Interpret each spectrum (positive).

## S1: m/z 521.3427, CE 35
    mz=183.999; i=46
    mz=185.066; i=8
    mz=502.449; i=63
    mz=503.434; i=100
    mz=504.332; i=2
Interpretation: Tentative composition C26H51NO7P+. What was isolated is the M+1 isotope of that ion. Elutes at 84.0 min.

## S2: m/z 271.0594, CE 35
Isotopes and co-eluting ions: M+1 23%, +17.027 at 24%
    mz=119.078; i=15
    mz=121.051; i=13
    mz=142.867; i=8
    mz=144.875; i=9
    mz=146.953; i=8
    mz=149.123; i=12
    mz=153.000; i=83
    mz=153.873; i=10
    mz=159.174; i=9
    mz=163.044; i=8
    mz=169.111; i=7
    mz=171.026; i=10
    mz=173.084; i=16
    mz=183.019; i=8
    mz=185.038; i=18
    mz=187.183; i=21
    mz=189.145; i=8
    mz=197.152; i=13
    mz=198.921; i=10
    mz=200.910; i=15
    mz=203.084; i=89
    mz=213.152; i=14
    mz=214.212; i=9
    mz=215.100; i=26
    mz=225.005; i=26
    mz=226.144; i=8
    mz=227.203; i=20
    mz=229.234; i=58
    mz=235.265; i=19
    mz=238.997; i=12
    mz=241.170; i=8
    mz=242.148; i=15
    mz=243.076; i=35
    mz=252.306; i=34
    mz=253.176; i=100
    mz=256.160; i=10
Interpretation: Losses from the precursor: H3PO4 to 173.084. Low-mass fragments fit 121.051 C5H5N4+. Elutes at 84.6 min.

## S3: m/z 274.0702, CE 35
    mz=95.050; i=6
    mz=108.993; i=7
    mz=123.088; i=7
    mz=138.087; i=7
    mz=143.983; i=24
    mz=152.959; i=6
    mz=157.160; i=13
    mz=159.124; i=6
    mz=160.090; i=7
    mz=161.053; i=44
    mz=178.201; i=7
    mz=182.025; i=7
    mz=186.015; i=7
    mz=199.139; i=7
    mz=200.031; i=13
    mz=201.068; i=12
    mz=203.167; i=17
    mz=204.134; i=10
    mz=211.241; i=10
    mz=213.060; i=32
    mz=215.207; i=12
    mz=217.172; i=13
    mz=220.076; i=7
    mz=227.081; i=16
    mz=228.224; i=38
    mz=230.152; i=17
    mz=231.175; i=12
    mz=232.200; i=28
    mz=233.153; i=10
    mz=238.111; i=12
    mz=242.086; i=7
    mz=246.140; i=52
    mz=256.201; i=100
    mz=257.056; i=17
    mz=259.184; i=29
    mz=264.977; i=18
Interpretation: Low-mass fragments fit 95.050 C6H7O+. Elutes at 86.0 min.

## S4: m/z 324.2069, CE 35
    mz=212.148; i=3
    mz=268.156; i=100; annotation=C17H20N2O+•
    mz=306.217; i=2
Interpretation: Tentative composition C20H26N3O+. This scan alone may not settle the call. Elutes at 86.1 min.

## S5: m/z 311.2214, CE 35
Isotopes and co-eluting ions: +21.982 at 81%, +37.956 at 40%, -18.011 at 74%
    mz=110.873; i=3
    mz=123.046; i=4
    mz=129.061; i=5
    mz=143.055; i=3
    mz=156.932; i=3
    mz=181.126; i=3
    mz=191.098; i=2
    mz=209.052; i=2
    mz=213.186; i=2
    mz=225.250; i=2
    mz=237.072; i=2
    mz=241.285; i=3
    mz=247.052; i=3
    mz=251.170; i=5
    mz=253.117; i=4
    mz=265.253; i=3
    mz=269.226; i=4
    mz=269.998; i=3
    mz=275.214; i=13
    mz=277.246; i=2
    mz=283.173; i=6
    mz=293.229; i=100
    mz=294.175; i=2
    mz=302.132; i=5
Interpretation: Tentative composition C18H31O4+. Another ion of the same compound would help confirm this. Some main peaks are unassigned, so the spectrum may be mixed. Elutes at 86.3 min.

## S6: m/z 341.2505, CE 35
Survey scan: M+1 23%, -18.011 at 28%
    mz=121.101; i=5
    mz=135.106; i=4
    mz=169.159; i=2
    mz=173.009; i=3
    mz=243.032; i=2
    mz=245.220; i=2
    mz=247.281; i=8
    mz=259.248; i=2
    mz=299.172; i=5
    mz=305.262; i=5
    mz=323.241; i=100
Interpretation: Losses from the precursor: H2O to 323.241. Formula candidates: C20H37O2S+ (score 0.18, explains 38%). Elutes at 87.7 min.

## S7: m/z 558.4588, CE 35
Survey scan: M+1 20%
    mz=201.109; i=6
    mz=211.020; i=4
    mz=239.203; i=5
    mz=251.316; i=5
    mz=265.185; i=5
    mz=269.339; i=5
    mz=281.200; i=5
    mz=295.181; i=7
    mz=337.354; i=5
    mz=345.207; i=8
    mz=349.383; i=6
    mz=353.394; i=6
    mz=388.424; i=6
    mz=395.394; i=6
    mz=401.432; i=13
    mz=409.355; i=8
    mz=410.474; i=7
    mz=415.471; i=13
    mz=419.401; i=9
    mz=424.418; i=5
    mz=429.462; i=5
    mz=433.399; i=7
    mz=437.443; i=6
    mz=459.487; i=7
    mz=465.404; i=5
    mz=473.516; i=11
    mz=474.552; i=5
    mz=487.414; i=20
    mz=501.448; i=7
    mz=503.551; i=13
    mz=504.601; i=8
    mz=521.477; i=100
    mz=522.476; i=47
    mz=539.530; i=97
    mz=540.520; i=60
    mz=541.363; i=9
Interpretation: Tentative composition C36H61O4+. What was isolated is the M+1 isotope of that ion. Elutes at 87.9 min.

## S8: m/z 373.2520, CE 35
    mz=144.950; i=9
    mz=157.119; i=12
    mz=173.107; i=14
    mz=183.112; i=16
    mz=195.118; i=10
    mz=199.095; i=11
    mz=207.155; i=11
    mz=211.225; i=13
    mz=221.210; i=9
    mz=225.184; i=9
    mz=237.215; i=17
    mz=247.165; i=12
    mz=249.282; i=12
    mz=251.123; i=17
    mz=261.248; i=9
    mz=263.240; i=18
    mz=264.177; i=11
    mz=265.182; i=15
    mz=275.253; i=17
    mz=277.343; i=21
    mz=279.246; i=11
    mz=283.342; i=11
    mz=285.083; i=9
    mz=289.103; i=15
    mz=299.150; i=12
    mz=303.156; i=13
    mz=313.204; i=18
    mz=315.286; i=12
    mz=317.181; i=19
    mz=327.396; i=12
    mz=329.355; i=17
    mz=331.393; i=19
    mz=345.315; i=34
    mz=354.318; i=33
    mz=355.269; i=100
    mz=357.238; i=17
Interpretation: Low-mass fragments fit 173.107 C11H13N2+. Elutes at 88.5 min.

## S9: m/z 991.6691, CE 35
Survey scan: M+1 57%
    mz=478.425; i=37; annotation=C30H56NO3+
    mz=479.461; i=6
    mz=496.384; i=100
    mz=497.464; i=18
    mz=510.442; i=7
    mz=599.388; i=8
Interpretation: A weak lead: LPC 16:0, C24H50NO7P, [2M+H]+. Another ion of the same compound would help confirm this. Elutes at 89.5 min.

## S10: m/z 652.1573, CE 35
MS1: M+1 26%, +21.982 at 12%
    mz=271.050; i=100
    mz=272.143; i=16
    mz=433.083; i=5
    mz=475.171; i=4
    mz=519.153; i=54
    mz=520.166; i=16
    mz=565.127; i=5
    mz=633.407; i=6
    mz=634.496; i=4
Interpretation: Tentative composition C27H32NaO17+. What was isolated is the M+1 isotope of that ion. Elutes at 91.1 min.

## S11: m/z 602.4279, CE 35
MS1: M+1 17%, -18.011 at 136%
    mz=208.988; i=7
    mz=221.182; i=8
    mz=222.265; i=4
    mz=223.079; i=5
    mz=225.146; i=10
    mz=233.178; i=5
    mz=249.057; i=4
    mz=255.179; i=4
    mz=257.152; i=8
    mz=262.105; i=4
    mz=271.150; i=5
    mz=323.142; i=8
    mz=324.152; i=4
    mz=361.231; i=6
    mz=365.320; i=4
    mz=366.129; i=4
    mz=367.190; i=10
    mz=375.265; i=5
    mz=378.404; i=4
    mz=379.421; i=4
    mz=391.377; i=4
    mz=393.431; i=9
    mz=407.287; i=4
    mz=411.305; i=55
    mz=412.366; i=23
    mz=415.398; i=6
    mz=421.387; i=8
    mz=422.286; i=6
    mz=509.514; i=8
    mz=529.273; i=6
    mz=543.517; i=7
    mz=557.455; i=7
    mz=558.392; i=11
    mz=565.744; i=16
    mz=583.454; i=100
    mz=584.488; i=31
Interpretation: Tentative composition C40H57O4+. What was isolated is the M+1 isotope of that ion. Elutes at 93.9 min.

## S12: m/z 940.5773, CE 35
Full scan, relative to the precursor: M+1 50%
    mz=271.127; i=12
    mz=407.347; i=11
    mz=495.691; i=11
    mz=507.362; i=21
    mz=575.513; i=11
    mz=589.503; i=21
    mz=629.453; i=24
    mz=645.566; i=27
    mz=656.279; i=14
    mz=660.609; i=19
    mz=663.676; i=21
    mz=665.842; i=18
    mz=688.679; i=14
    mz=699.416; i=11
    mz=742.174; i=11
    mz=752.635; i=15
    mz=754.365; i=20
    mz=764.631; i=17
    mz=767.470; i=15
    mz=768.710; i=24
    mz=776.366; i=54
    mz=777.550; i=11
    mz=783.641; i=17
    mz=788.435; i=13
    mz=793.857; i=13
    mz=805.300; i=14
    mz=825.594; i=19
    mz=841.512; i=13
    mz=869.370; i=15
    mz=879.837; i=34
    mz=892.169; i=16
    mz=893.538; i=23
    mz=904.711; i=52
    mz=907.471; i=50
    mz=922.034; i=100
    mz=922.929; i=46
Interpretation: Tentative composition C53H82NO13+. Some main peaks are unassigned, so the spectrum may be mixed. Elutes at 97.5 min.

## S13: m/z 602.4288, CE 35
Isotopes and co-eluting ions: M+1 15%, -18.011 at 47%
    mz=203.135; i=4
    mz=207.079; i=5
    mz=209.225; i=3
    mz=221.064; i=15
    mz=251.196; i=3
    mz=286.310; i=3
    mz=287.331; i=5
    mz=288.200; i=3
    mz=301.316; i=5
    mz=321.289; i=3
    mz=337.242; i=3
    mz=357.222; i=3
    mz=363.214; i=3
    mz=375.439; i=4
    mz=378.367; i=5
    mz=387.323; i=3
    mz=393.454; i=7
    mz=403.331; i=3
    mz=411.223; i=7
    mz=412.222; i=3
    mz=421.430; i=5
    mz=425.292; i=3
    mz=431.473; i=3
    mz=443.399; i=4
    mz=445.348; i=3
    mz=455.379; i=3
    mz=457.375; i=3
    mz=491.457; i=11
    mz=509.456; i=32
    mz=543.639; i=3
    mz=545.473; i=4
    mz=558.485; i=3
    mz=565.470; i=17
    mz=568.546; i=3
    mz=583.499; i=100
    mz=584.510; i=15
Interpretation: Tentative composition C40H57O4+. What was isolated is the M+1 isotope of that ion. Elutes at 100.9 min.

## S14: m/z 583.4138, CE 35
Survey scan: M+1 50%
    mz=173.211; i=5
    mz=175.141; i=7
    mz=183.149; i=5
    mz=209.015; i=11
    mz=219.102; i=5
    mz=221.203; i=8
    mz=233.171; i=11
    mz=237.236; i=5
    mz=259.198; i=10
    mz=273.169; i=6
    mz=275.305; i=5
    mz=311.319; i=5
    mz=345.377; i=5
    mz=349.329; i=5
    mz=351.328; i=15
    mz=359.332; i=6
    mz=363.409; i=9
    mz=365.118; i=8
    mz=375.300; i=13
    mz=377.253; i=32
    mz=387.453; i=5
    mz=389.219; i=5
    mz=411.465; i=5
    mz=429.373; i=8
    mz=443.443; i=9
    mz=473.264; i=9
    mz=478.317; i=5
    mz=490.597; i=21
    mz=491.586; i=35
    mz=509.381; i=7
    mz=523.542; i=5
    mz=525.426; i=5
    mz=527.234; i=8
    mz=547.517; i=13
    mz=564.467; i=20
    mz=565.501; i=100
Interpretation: Tentative composition C40H55O3+. Another ion of the same compound would help confirm this. Some main peaks are unassigned, so the spectrum may be mixed. Elutes at 101.0 min.

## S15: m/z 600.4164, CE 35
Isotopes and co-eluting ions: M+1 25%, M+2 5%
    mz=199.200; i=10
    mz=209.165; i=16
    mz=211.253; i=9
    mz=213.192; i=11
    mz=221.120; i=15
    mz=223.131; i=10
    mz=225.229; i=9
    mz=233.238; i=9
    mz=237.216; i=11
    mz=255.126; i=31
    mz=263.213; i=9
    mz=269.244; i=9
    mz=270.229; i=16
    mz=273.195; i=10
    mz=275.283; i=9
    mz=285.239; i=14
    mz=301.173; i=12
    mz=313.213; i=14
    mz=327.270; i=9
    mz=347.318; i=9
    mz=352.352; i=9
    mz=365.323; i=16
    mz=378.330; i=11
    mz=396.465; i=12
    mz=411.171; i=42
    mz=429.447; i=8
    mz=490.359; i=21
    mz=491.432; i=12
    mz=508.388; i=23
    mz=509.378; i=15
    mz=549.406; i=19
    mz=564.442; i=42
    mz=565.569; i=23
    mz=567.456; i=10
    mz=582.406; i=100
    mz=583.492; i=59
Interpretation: Losses from the precursor: H2O to 582.406, HCl to 564.442. Elutes at 101.6 min.

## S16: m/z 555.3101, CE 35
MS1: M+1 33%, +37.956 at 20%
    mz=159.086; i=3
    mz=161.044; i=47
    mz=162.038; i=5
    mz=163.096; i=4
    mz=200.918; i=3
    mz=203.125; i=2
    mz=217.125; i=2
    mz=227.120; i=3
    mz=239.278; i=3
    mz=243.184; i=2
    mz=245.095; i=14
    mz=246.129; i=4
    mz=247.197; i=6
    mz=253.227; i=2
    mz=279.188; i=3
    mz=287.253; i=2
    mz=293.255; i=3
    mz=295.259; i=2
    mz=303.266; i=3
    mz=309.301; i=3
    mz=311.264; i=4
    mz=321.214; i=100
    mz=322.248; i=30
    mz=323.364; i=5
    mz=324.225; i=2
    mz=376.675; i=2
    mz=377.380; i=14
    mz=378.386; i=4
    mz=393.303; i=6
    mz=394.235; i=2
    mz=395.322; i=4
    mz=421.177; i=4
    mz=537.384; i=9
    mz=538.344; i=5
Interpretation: Formula candidates: C28H47N2O7S+ (score 0.20, explains 67%). Elutes at 102.8 min.

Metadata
Listed for the study as a whole: Petroselinum crispum, blank sample
Acquired on: LTQ-FT (Thermo Fisher Scientific)
Sample metadata: tissue: shoot; organism: Petroselinum crispum; cultivar: Paramount; treatment: cultivation shelf grown
Study: LC-MS analysis of parsley
